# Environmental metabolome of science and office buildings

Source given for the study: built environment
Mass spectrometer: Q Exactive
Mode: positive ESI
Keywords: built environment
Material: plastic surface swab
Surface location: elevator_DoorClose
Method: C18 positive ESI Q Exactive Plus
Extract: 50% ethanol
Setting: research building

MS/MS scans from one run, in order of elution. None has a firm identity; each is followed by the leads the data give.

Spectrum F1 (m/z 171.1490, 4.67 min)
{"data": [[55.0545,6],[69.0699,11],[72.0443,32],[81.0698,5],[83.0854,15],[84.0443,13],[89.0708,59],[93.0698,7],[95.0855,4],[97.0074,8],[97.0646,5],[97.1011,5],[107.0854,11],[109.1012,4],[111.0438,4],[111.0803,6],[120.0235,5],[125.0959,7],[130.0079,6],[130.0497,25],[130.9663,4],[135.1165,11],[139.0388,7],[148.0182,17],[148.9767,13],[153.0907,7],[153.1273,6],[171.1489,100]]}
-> Likely formula C9H18N2O ([M+H]+, ion C9H19N2O+). Estimated probability 0.89.
Chance of each structure for C9H18N2O [M+H]+: 0.14 3-Cyclohexyl-1,1-dimethylurea, CN(C)C(=O)NC1CCCCC1; 0.86 other
Annotated peaks: 171.1489: C9H19N2O+ (precursor); 125.0959: C8H13O+; 111.0803: C7H11O+; 109.1012: C8H13+; 107.0854: C8H11+; 97.1011: C7H13+; 97.0646: C6H9O+; 95.0855: C7H11+; 93.0698: C7H9+; 89.0708: C3H9N2O+; 84.0443: C4H6NO+; 83.0854: C6H11+; 81.0698: C6H9+; 72.0443: C3H6NO+; 69.0699: C5H9+; 55.0545: C4H7+

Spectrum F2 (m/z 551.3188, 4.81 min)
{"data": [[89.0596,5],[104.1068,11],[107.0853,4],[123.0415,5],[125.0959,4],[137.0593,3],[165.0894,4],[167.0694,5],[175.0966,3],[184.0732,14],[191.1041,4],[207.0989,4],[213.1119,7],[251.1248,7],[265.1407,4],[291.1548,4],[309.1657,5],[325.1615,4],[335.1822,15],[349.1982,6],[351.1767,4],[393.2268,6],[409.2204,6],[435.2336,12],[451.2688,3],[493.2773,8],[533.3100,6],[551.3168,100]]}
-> Small ions: 125.0959 C8H13O+, 107.0853 C8H11+, 104.1068 C5H14NO+, 89.0596 C4H9O2+.

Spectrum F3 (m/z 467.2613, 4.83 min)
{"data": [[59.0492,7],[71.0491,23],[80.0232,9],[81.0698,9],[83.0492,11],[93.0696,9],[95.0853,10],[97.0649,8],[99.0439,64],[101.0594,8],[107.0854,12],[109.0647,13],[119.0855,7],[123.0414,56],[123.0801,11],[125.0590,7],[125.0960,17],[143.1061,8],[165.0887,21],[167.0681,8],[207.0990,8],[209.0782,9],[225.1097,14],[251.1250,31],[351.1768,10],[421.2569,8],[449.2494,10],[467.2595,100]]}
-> Ion formula probably C23H40NaO8+. This spectrum alone may not be enough to confirm it. Estimated probability 0.52.
Annotated peaks: 467.2595: C23H40NaO8+ (precursor); 449.2494: C23H38NaO7+; 421.2569: C22H38NaO6+; 351.1768: C17H28NaO6+; 251.1250: C12H20NaO4+; 225.1097: C10H18NaO4+; 209.0782: C9H14NaO4+; 207.0990: C10H16NaO3+; 167.0681: C7H12NaO3+; 165.0887: C8H14NaO2+; 143.1061: C8H15O2+; 125.0960: C8H13O+; 125.0590: C7H9O2+; 123.0801: C8H11O+; 123.0414: C5H8NaO2+; 119.0855: C9H11+; 109.0647: C7H9O+; 107.0854: C8H11+; 101.0594: C5H9O2+; 99.0439: C5H7O2+; 97.0649: C6H9O+; 95.0853: C7H11+; 93.0696: C7H9+; 83.0492: C5H7O+; 81.0698: C6H9+; 71.0491: C4H7O+; 59.0492: C3H7O+

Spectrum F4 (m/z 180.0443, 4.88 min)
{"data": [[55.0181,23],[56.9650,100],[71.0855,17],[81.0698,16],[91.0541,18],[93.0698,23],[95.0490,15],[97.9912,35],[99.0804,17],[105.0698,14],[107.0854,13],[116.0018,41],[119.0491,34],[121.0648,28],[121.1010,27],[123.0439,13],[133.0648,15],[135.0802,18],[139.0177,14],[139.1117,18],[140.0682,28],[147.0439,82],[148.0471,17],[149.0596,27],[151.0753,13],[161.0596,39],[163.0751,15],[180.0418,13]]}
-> Likely calcium adduct ion: CaC6H10N3O+. Estimated probability 0.69.

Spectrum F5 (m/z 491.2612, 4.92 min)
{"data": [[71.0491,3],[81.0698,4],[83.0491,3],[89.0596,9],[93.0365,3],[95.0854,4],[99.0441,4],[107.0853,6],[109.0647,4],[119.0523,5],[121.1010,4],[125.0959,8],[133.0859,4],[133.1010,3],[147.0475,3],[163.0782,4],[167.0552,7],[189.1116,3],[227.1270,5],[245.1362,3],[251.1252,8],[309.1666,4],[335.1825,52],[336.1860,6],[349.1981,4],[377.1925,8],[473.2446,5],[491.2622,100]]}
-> Likely formula C25H40O8 ([M+Na]+, ion C25H40NaO8+). A better scan would help confirm this. Estimated probability 0.71.
Annotated peaks: 491.2622: C25H40NaO8+ (precursor); 377.1925: C19H30NaO6+; 349.1981: C18H30NaO5+; 335.1825: C17H28NaO5+; 309.1666: C15H26NaO5+; 251.1252: C12H20NaO4+; 245.1362: C10H22NaO5+; 227.1270: C12H19O4+; 189.1116: C9H17O4+; 167.0552: C5H11O6+; 133.1010: C10H13+; 133.0859: C6H13O3+; 125.0959: C8H13O+; 121.1010: C9H13+; 109.0647: C7H9O+; 107.0853: C8H11+; 99.0441: C5H7O2+; 95.0854: C7H11+; 89.0596: C4H9O2+; 83.0491: C5H7O+; 81.0698: C6H9+; 71.0491: C4H7O+

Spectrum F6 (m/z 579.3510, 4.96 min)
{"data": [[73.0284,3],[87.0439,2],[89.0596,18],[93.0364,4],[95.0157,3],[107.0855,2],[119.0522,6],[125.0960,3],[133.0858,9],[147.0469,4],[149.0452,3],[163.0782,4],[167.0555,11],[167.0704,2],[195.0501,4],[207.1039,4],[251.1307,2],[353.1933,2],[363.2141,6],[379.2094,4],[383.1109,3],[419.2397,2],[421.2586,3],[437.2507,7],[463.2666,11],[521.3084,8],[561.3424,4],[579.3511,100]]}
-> Small ions: 167.0704 C9H11O3+, 149.0452 C6H5N4O+, 133.0858 C6H13O3+, 125.0960 C8H13O+, 107.0855 C8H11+, 89.0596 C4H9O2+, 87.0439 C4H7O2+, 73.0284 C3H5O2+.

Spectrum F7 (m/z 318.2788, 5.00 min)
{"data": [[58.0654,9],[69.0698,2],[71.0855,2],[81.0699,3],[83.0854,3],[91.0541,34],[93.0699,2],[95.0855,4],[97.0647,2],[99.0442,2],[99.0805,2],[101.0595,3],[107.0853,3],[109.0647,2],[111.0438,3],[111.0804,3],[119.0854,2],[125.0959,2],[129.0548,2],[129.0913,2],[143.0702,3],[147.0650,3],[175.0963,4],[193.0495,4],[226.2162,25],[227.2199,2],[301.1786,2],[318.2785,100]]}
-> Likely formula C21H36NO ([M]+, ion C21H36NO+). Likely class: Benzene and substituted derivatives. A better scan would help confirm this. Estimated probability 0.88.
Chance of each structure for C21H36NO [M]+: 0.20 CC(=O)CCCCCCCCCC[N+](C)(C)Cc1ccccc1 (in silico); 0.80 other
Annotated peaks: 318.2785: C21H36NO+ (precursor); 226.2162: C14H28NO+; 125.0959: C8H13O+; 119.0854: C9H11+; 111.0804: C7H11O+; 109.0647: C7H9O+; 107.0853: C8H11+; 99.0805: C6H11O+; 97.0647: C6H9O+; 95.0855: C7H11+; 93.0699: C7H9+; 91.0541: C7H7+; 83.0854: C6H11+; 81.0699: C6H9+; 71.0855: C5H11+; 69.0698: C5H9+; 58.0654: C3H8N+

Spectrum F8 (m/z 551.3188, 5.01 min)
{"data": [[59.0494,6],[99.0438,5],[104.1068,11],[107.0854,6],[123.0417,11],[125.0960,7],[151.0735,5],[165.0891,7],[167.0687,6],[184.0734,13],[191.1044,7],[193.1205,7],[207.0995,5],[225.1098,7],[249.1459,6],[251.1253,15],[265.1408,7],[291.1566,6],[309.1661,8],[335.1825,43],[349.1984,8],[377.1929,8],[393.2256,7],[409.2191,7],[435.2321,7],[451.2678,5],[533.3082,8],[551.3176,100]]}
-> Neutral losses: H2O to 533.3082. Small ions: 125.0960 C8H13O+, 107.0854 C8H11+, 104.1068 C5H14NO+, 99.0438 C5H7O2+, 59.0494 C3H7O+.

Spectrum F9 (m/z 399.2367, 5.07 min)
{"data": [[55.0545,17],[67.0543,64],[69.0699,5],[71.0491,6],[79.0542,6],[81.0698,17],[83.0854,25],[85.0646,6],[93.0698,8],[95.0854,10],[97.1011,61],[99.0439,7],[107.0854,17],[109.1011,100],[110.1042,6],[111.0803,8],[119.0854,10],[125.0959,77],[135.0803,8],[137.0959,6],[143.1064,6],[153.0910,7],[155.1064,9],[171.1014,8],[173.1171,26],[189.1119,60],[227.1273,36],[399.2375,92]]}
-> Likely formula C21H34O7 ([M+H]+, ion C21H35O7+). Estimated probability 0.72.
Annotated peaks: 399.2375: C21H35O7+ (precursor); 227.1273: C12H19O4+; 189.1119: C9H17O4+; 173.1171: C9H17O3+; 171.1014: C9H15O3+; 155.1064: C9H15O2+; 153.0910: C9H13O2+; 143.1064: C8H15O2+; 137.0959: C9H13O+; 135.0803: C9H11O+; 125.0959: C8H13O+; 119.0854: C9H11+; 111.0803: C7H11O+; 109.1011: C8H13+; 107.0854: C8H11+; 99.0439: C5H7O2+; 97.1011: C7H13+; 95.0854: C7H11+; 93.0698: C7H9+; 85.0646: C5H9O+; 83.0854: C6H11+; 81.0698: C6H9+; 79.0542: C6H7+; 71.0491: C4H7O+; 69.0699: C5H9+; 67.0543: C5H7+; 55.0545: C4H7+

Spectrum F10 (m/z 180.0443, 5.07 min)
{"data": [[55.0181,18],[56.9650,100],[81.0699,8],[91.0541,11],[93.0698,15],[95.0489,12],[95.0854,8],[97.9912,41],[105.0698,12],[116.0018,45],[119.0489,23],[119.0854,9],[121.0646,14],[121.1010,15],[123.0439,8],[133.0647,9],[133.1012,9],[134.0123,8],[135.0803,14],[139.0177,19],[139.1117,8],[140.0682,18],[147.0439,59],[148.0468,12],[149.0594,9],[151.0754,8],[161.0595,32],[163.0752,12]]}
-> Small ions: 105.0698 C8H9+, 55.0181 C3H3O+.

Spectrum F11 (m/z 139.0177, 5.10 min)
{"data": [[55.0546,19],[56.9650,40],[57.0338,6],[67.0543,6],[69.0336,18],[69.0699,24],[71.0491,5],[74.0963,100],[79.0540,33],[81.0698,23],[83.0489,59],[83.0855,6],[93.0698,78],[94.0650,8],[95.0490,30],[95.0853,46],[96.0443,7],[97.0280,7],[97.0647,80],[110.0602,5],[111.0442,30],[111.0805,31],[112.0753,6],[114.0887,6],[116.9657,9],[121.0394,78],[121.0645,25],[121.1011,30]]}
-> Small ions: 57.0338 C3H5O+, 55.0546 C4H7+.

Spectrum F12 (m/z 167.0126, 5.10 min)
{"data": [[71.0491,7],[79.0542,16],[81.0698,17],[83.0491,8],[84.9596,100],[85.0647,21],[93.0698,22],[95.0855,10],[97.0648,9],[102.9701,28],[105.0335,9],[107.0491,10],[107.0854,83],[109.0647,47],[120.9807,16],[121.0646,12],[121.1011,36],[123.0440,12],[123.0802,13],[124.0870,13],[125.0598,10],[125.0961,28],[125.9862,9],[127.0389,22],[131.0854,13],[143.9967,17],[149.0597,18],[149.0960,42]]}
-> Likely inorganic or metal-containing ion. A better scan would help confirm this. Estimated probability 0.78.

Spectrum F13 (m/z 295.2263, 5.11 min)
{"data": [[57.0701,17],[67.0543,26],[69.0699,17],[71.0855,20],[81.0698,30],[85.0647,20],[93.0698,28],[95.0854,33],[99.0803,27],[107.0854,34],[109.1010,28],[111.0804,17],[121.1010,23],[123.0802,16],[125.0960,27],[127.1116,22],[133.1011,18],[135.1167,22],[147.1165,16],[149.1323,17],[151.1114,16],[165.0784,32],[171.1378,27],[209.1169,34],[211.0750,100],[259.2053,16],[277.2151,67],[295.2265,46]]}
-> Likely formula C18H30O3 ([M+H]+, ion C18H31O3+). Estimated probability 0.93.
Annotated peaks: 295.2265: C18H31O3+ (precursor); 277.2151: C18H29O2+; 259.2053: C18H27O+; 209.1169: C12H17O3+; 171.1378: C10H19O2+; 151.1114: C10H15O+; 149.1323: C11H17+; 147.1165: C11H15+; 135.1167: C10H15+; 133.1011: C10H13+; 127.1116: C8H15O+; 125.0960: C8H13O+; 123.0802: C8H11O+; 121.1010: C9H13+; 111.0804: C7H11O+; 109.1010: C8H13+; 107.0854: C8H11+; 99.0803: C6H11O+; 95.0854: C7H11+; 93.0698: C7H9+; 85.0647: C5H9O+; 81.0698: C6H9+; 71.0855: C5H11+; 69.0699: C5H9+; 67.0543: C5H7+; 57.0701: C4H9+

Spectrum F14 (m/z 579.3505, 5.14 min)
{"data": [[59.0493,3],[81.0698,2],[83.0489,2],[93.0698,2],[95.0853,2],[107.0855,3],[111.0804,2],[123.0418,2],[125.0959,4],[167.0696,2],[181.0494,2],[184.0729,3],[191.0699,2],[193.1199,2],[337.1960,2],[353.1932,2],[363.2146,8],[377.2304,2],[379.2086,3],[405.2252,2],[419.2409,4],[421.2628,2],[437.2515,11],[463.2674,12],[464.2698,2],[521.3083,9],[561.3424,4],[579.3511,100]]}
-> Small ions: 125.0959 C8H13O+, 111.0804 C7H11O+, 107.0855 C8H11+, 95.0853 C7H11+, 93.0698 C7H9+, 83.0489 C5H7O+, 81.0698 C6H9+, 59.0493 C3H7O+. Ranked ion formulas (unconfirmed): C31H48N4NaO5+ (score 0.12, explains 91%).

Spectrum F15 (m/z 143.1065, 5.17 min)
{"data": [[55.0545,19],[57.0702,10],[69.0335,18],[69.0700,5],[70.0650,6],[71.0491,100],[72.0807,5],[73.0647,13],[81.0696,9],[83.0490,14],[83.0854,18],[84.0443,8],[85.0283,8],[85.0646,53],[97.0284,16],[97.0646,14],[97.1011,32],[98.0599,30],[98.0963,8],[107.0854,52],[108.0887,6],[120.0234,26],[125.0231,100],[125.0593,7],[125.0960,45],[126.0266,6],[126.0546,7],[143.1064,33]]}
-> The ion is C8H15O2+. Estimated probability 1.00.
Annotated peaks: 143.1064: C8H15O2+ (precursor); 125.0960: C8H13O+; 107.0854: C8H11+; 97.1011: C7H13+; 97.0646: C6H9O+; 85.0646: C5H9O+; 85.0283: C4H5O2+; 83.0854: C6H11+; 83.0490: C5H7O+; 81.0696: C6H9+; 73.0647: C4H9O+; 71.0491: C4H7O+; 69.0700: C5H9+; 69.0335: C4H5O+; 57.0702: C4H9+; 55.0545: C4H7+

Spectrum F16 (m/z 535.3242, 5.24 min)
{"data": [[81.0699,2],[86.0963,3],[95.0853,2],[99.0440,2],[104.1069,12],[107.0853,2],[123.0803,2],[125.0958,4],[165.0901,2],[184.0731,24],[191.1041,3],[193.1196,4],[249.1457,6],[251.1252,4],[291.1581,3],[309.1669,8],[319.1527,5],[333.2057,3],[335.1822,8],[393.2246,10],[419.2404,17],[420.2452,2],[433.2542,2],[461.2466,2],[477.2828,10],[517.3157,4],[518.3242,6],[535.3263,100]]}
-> Small ions: 125.0958 C8H13O+, 123.0803 C8H11O+, 107.0853 C8H11+, 104.1069 C5H14NO+, 99.0440 C5H7O2+, 95.0853 C7H11+, 86.0963 C5H12N+, 81.0699 C6H9+.

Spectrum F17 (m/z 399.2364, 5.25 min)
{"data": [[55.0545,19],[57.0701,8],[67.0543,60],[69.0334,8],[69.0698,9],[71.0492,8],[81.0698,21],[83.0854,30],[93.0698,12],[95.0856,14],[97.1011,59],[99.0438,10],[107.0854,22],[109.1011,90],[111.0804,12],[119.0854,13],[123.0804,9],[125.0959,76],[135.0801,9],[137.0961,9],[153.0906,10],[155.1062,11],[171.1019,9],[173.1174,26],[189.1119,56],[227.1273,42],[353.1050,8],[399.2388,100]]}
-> Likely formula C21H34O7 ([M+H]+, ion C21H35O7+). A better scan would help confirm this. Estimated probability 0.80.
Annotated peaks: 399.2388: C21H35O7+ (precursor); 227.1273: C12H19O4+; 189.1119: C9H17O4+; 173.1174: C9H17O3+; 171.1019: C9H15O3+; 155.1062: C9H15O2+; 153.0906: C9H13O2+; 137.0961: C9H13O+; 135.0801: C9H11O+; 125.0959: C8H13O+; 123.0804: C8H11O+; 119.0854: C9H11+; 111.0804: C7H11O+; 109.1011: C8H13+; 107.0854: C8H11+; 99.0438: C5H7O2+; 97.1011: C7H13+; 95.0856: C7H11+; 93.0698: C7H9+; 83.0854: C6H11+; 81.0698: C6H9+; 71.0492: C4H7O+; 69.0698: C5H9+; 69.0334: C4H5O+; 67.0543: C5H7+; 57.0701: C4H9+; 55.0545: C4H7+

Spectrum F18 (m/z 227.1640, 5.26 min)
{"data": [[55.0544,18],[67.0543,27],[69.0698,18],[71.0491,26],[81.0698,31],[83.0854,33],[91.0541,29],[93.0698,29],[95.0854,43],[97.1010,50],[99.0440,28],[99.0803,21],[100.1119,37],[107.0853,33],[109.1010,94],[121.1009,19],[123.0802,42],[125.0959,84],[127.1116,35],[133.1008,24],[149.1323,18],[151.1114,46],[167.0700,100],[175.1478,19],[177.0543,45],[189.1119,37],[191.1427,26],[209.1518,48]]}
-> Likely formula C13H22O3 ([M+H]+, ion C13H23O3+). Estimated probability 0.92.
Annotated peaks: 191.1427: C13H19O+; 151.1114: C10H15O+; 149.1323: C11H17+; 133.1008: C10H13+; 127.1116: C8H15O+; 125.0959: C8H13O+; 123.0802: C8H11O+; 121.1009: C9H13+; 109.1010: C8H13+; 107.0853: C8H11+; 99.0803: C6H11O+; 99.0440: C5H7O2+; 97.1010: C7H13+; 95.0854: C7H11+; 93.0698: C7H9+; 91.0541: C7H7+; 83.0854: C6H11+; 81.0698: C6H9+; 71.0491: C4H7O+; 69.0698: C5H9+; 67.0543: C5H7+; 55.0544: C4H7+

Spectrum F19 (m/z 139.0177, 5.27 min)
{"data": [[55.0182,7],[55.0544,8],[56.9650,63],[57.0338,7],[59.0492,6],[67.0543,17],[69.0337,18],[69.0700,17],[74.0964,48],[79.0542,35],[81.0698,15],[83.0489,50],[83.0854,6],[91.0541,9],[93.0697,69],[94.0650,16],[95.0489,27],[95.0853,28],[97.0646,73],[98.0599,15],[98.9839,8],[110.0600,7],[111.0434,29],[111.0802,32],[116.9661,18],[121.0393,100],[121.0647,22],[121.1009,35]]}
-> Small ions: 59.0492 C3H7O+, 57.0338 C3H5O+, 55.0544 C4H7+.
